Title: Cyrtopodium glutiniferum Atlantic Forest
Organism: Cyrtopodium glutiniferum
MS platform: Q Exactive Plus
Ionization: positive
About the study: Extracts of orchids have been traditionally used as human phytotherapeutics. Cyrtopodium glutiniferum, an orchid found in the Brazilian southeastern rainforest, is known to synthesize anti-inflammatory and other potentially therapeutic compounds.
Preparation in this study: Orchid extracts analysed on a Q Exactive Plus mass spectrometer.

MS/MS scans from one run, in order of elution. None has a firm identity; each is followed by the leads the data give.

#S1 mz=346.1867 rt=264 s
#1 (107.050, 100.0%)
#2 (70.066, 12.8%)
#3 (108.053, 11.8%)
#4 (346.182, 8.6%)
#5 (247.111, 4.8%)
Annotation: Tentatively CC(O)CCc1ccc(OC2OC(CO)C(O)C(O)C2O)cc1 or a related isomer (C16H24O7, [M+NH4]+). (p = 0.63).
Possible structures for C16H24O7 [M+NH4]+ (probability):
- 0.30 Rhododendrin, CC(CCc1ccc(O)cc1)OC1OC(CO)C(O)C(O)C1O
- 0.13 CC(O)CCc1ccc(OC2OC(CO)C(O)C(O)C2O)cc1
- 0.57 not listed
Peak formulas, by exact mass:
- 107.050 C7H7O+

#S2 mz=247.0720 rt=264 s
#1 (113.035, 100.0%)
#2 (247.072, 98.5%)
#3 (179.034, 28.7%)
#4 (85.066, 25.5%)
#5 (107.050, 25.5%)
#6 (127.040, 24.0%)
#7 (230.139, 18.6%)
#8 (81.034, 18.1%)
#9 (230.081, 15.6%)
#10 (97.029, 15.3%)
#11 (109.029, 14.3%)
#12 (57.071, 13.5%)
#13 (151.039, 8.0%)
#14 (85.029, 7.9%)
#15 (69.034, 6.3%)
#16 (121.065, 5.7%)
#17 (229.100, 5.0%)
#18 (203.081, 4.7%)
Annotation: Best ion formula, uncertain: C12H11N2O4+. (p = 0.64).
Peak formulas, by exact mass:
- 69.034 C4H5O+
- 81.034 C5H5O+
- 85.029 C4H5O2+
- 97.029 C5H5O2+
- 107.050 C7H7O+
- 109.029 C6H5O2+
- 113.035 C4H5N2O2+
- 121.065 C8H9O+
- 127.040 C6H7O3+
- 151.039 C8H7O3+ (C4H4N2O lost)
- 179.034 C9H7O4+ (C3H4N2 lost)
- 247.072 C12H11N2O4+ precursor

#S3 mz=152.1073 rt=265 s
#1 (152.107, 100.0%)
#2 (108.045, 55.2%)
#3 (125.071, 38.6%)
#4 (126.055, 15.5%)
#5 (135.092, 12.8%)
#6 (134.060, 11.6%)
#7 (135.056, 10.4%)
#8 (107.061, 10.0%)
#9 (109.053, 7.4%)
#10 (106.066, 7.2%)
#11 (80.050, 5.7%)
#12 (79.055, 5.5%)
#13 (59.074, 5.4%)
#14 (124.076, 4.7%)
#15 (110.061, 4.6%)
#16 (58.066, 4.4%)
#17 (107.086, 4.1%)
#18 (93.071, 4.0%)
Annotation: Best ion formula, uncertain: C9H14NO+.

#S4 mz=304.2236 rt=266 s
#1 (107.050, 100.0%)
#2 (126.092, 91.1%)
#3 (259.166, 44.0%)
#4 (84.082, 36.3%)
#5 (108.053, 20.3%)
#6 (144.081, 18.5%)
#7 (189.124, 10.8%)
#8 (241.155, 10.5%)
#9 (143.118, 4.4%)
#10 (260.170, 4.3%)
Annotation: Likely formula C14H26N2O4 ([M+NH4]+, ion C14H30N3O4+). (p = 0.85).
Peak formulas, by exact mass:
- 84.082 C5H10N+
- 107.050 C7H7O+
- 126.092 C7H12NO+
- 143.118 C7H15N2O+
- 144.081 C10H10N+
- 189.124 C8H17N2O3+
- 259.166 C12H23N2O4+ (C2H7N lost)

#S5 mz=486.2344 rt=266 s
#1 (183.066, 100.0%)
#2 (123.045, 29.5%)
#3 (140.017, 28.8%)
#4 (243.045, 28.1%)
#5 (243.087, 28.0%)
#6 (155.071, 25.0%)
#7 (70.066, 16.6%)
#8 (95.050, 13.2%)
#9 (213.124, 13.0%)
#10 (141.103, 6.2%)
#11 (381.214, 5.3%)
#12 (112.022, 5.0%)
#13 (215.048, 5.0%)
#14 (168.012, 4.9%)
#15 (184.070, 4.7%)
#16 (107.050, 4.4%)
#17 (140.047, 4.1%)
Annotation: Small ions: 155.071 C8H11O3+, 141.103 C7H13N2O+, 123.045 C7H7O2+, 95.050 C6H7O+, 70.066 C4H8N+. Formula: undetermined. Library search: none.

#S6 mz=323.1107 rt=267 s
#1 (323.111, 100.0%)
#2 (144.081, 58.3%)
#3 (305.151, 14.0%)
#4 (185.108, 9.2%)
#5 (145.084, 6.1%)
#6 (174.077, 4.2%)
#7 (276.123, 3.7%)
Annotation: Best ion formula, uncertain: C14H20NaO7+. Another ion of the same compound would help confirm this.

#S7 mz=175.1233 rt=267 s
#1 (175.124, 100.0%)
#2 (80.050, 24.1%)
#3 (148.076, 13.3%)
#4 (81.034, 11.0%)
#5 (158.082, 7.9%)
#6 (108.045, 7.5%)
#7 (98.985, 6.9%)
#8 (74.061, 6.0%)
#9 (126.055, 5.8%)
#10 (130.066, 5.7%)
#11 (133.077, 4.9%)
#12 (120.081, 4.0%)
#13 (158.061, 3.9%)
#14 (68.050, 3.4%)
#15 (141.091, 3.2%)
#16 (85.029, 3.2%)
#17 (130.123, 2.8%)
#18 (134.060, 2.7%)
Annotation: Best ion formula, uncertain: C11H15N2+.

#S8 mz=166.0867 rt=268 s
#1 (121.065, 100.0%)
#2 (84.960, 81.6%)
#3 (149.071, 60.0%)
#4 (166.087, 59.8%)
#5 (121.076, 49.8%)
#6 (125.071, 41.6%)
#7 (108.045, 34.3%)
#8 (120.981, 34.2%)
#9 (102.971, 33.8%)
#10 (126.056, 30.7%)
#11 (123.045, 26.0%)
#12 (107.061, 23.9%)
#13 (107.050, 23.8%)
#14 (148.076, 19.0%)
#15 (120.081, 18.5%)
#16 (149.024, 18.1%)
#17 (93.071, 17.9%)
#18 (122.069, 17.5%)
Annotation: Likely formula C9H11NO2 ([M+H]+, ion C9H12NO2+). Much of the strong signal is not assigned to this ion.

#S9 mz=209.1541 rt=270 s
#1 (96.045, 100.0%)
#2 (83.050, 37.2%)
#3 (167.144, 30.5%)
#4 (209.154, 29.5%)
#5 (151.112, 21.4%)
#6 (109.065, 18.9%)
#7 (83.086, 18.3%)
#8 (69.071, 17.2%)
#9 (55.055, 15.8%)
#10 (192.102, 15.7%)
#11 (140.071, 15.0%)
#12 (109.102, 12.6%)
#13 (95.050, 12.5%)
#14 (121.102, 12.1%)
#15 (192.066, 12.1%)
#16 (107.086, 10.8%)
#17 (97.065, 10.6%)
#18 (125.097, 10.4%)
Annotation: Likely formula C13H20O2 ([M+H]+, ion C13H21O2+). (p = 0.94).
Peak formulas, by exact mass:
- 55.055 C4H7+
- 69.071 C5H9+
- 83.050 C5H7O+
- 83.086 C6H11+
- 95.050 C6H7O+
- 97.065 C6H9O+
- 107.086 C8H11+
- 109.065 C7H9O+
- 109.102 C8H13+
- 121.102 C9H13+ (C4H8O2 lost)
- 125.097 C8H13O+ (C5H8O lost)
- 151.112 C10H15O+ (C3H6O lost)
- 167.144 C11H19O+ (C2H2O lost)
- 209.154 C13H21O2+ precursor

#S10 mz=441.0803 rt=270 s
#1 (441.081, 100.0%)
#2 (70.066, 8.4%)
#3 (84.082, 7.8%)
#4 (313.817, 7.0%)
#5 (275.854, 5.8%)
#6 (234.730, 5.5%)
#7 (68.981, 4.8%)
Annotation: Likely inorganic or metal-containing ion. (p = 0.65)

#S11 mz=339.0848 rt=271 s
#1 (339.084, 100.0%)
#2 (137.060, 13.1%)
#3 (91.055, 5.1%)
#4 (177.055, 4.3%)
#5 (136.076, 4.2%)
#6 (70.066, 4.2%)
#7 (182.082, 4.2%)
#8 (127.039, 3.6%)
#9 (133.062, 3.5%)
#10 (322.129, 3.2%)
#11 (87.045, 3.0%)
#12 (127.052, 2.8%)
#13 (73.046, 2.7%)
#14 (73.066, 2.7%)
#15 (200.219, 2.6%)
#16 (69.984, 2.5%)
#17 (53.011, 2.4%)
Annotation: Small ions: 127.039 C6H7O3+, 91.055 C7H7+, 73.066 C4H9O+, 70.066 C4H8N+. Formula: undetermined. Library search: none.

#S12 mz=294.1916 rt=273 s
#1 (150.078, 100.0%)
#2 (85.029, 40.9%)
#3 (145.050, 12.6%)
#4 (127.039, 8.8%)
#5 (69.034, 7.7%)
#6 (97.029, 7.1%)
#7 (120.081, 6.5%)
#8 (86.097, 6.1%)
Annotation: Best ion formula, uncertain: C13H28NO6+. (p = 0.67).
Peak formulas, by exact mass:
- 69.034 C4H5O+
- 85.029 C4H5O2+
- 97.029 C5H5O2+
- 127.039 C6H7O3+
- 145.050 C6H9O4+
- 150.078 C5H12NO4+

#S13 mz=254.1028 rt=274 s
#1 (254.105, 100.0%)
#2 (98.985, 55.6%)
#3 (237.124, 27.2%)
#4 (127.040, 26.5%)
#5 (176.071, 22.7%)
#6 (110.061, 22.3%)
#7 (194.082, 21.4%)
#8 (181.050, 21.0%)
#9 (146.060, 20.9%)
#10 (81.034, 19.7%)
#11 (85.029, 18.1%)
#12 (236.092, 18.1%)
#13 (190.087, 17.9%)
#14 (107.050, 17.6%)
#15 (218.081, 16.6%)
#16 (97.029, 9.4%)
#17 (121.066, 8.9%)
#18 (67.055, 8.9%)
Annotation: The ion is C12H16NO5+. (p = 0.97).
Possible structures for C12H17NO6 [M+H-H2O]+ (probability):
- 0.07 Deidaclin, N#CC1(OC2OC(CO)C(O)C(O)C2O)C=CCC1
- 0.05 P-aminophenyl-alpha-galactopyranoside, Nc1ccc(OC2OC(CO)C(O)C(O)C2O)cc1
- 0.88 not listed
Peak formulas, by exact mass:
- 67.055 C5H7+
- 81.034 C5H5O+
- 85.029 C4H5O2+
- 97.029 C5H5O2+
- 107.050 C7H7O+
- 110.061 C6H8NO+
- 121.066 C8H9O+
- 127.040 C6H7O3+
- 146.060 C9H8NO+
- 176.071 C10H10NO2+ (C2H6O3 lost)
- 181.050 C9H9O4+ (C3H7NO lost)
- 190.087 C11H12NO2+ (CH2O2 + H2O lost)
- 194.082 C10H12NO3+ (C2H4O2 lost)
- 254.105 C12H16NO5+ precursor

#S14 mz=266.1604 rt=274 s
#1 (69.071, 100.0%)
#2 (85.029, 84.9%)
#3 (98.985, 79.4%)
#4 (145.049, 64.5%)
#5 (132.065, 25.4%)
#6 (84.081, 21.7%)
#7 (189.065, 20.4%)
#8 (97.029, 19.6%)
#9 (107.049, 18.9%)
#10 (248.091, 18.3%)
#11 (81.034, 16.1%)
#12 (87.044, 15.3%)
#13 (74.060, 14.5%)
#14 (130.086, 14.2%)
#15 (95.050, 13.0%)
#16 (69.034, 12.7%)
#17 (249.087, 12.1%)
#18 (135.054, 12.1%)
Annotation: Best ion formula, uncertain: C11H24NO6+. (p = 0.84).
Possible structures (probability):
- 0.06 2-(hydroxymethyl)-6-pent-1-enoxyoxane-3,4,5-triol, CCCC=COC1OC(CO)C(O)C(O)C1O as [M+NH4]+
- 0.06 5-aminopentyl beta-mannopyranoside, NCCCCCOC1OC(CO)C(O)C(O)C1O as [M+H]+
- 0.05 CC(C)=CCOC1OC(CO)C(O)C(O)C1O as [M+NH4]+
- 0.04 2-Methyl-2-buten-1-ol O-Glucopyranoside, CC=C(C)COC1OC(CO)C(O)C(O)C1O as [M+NH4]+
- 0.79 not listed
Peak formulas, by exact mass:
- 69.034 C4H5O+
- 69.071 C5H9+
- 74.060 C3H8NO+
- 81.034 C5H5O+
- 84.081 C5H10N+
- 85.029 C4H5O2+
- 87.044 C4H7O2+
- 95.050 C6H7O+
- 97.029 C5H5O2+
- 107.049 C7H7O+
- 130.086 C6H12NO2+
- 132.065 C5H10NO3+
- 145.049 C6H9O4+

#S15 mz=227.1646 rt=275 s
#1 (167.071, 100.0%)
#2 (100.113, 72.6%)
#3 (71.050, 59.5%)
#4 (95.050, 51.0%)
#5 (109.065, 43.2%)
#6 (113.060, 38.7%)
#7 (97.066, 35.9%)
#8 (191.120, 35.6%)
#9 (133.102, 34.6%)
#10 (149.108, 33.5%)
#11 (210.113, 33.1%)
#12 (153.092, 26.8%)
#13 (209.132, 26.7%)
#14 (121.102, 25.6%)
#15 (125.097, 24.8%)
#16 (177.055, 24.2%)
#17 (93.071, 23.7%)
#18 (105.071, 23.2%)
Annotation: Likely formula C13H22O3 ([M+H]+, ion C13H23O3+). (p = 0.89).
Peak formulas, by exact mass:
- 71.050 C4H7O+
- 93.071 C7H9+
- 95.050 C6H7O+
- 97.066 C6H9O+
- 105.071 C8H9+
- 109.065 C7H9O+
- 113.060 C6H9O2+
- 121.102 C9H13+
- 125.097 C8H13O+
- 133.102 C10H13+ (C3H10O3 lost)
- 153.092 C9H13O2+ (C4H10O lost)

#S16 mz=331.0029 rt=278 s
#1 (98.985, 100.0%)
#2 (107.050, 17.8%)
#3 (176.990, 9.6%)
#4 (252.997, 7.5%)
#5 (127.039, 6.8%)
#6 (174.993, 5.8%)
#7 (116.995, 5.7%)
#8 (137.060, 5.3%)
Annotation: Small ions: 127.039 C6H7O3+, 107.050 C7H7O+. Formula: undetermined. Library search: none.

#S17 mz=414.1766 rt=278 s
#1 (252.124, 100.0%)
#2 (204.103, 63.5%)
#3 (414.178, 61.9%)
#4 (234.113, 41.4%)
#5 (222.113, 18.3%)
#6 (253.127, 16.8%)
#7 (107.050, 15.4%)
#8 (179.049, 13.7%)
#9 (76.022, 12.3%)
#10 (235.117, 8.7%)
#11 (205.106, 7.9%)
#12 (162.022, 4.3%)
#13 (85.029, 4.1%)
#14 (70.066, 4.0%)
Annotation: Likely formula C19H27NO9 ([M+H]+, ion C19H28NO9+). (p = 0.79).
Peak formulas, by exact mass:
- 70.066 C4H8N+
- 85.029 C4H5O2+
- 107.050 C7H7O+
- 204.103 C12H14NO2+
- 222.113 C12H16NO3+
- 234.113 C13H16NO3+
- 252.124 C13H18NO4+
- 414.178 C19H28NO9+ precursor

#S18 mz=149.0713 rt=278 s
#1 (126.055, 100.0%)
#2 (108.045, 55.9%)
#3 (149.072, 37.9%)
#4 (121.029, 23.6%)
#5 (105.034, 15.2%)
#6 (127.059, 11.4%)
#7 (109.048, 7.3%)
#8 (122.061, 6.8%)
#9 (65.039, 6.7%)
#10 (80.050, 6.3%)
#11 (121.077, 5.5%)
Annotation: Best ion formula, uncertain: C8H9N2O+.

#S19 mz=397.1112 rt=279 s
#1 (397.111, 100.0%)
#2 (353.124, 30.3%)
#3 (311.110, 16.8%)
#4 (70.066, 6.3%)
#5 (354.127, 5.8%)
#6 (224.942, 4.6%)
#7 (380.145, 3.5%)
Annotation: Neutral losses: CO2 to 353.124. Small ions: 70.066 C4H8N+. Formula: undetermined. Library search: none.

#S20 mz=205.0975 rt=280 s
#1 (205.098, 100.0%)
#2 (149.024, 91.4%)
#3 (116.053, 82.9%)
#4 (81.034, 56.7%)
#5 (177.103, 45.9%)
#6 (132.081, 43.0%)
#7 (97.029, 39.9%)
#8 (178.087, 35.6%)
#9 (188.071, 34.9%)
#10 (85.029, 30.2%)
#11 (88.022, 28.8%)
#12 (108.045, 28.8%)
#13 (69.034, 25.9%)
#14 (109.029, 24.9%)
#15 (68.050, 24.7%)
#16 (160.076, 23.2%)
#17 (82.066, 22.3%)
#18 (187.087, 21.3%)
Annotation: Best ion formula, uncertain: C11H13N2O2+. (p = 0.86).
Peak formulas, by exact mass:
- 68.050 C4H6N+
- 69.034 C4H5O+
- 81.034 C5H5O+
- 82.066 C5H8N+
- 85.029 C4H5O2+
- 97.029 C5H5O2+
- 108.045 C6H6NO+ (C5H7NO lost)
- 109.029 C6H5O2+ (C5H8N2 lost)
- 132.081 C9H10N+ (C2H3NO2 lost)
- 160.076 C10H10NO+ (CH3NO lost)
- 177.103 C10H13N2O+ (CO lost)
- 178.087 C10H12NO2+ (HCN lost)
- 187.087 C11H11N2O+ (H2O lost)
- 188.071 C11H10NO2+ (NH3 lost)
- 205.098 C11H13N2O2+ precursor

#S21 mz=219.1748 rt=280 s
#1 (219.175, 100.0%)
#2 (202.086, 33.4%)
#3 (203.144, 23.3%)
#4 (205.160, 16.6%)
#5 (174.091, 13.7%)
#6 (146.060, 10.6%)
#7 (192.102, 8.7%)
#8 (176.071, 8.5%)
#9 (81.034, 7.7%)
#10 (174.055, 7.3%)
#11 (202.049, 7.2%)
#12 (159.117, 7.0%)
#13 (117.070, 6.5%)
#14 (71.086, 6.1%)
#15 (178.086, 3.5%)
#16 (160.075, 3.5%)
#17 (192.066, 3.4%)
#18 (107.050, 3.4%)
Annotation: The ion is C15H23O+.

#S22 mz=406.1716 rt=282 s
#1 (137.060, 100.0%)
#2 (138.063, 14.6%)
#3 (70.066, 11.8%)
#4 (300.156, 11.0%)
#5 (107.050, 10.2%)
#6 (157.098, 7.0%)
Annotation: Likely formula C17H24O10 ([M+NH4]+, ion C17H28NO10+). (p = 0.72).
Peak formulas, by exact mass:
- 107.050 C7H7O+
- 137.060 C8H9O2+

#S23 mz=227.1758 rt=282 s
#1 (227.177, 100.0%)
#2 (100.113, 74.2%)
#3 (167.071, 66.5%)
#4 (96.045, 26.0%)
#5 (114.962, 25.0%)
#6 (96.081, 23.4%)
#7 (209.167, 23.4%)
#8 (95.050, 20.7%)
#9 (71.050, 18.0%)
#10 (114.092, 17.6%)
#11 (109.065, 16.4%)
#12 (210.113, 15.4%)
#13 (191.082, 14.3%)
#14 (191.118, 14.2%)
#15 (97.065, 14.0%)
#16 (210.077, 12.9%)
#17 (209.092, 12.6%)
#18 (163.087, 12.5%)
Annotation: Best ion formula, uncertain: C12H23N2O2+. (p = 0.84).
Peak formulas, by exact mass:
- 71.050 C4H7O+
- 95.050 C6H7O+
- 96.045 C5H6NO+
- 96.081 C6H10N+
- 97.065 C6H9O+
- 100.113 C6H14N+
- 109.065 C7H9O+
- 114.092 C6H12NO+
- 227.177 C12H23N2O2+ precursor

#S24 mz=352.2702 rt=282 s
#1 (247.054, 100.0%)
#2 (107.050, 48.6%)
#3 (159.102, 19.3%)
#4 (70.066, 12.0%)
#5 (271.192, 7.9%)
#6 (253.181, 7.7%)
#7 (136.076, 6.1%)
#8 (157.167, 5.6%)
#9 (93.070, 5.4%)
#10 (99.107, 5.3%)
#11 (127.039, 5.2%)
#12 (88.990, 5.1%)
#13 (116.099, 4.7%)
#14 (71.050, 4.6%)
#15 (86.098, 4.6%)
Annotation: Small ions: 127.039 C6H7O3+, 107.050 C7H7O+, 93.070 C7H9+, 70.066 C4H8N+. Formula: undetermined. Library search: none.

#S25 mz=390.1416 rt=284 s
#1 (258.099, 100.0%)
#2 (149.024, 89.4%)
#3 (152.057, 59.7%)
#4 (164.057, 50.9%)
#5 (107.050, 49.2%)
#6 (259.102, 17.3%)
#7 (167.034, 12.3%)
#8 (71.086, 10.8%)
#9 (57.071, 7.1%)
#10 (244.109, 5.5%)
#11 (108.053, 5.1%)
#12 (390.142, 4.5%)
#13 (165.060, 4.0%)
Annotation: Tentatively O=c1[nH]c(NCc2ccc(O)cc2)nc2c1ncn2C1OC(CO)C(O)C1O or a related isomer (C17H19N5O6, [M+H]+). Likely class: Purine nucleosides. (p = 0.52).
Possible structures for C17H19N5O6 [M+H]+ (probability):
- 0.45 O=c1[nH]c(NCc2ccc(O)cc2)nc2c1ncn2C1OC(CO)C(O)C1O
- 0.55 not listed
Peak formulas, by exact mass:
- 57.071 C4H9+
- 71.086 C5H11+
- 107.050 C7H7O+
- 149.024 C8H5O3+
- 167.034 C8H7O4+
- 244.109 C13H14N3O2+
- 258.099 C12H12N5O2+
- 390.142 C17H20N5O6+ precursor
